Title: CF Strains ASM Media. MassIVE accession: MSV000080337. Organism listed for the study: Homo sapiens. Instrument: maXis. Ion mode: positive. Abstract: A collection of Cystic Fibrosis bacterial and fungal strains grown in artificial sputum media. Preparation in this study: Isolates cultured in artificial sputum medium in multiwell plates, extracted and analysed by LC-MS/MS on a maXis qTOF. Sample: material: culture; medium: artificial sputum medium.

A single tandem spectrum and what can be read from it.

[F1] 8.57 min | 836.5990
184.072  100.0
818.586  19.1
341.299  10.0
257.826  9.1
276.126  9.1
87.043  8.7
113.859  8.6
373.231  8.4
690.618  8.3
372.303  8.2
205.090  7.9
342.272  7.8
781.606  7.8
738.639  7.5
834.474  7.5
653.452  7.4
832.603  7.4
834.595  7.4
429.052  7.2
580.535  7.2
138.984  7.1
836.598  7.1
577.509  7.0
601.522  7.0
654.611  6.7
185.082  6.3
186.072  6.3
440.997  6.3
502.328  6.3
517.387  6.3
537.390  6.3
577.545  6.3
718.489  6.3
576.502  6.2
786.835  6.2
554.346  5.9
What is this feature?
Losses from the precursor: H2O to 818.586. Fragments with one fitting formula: 87.043 C4H7O2+. Formula: undetermined. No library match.
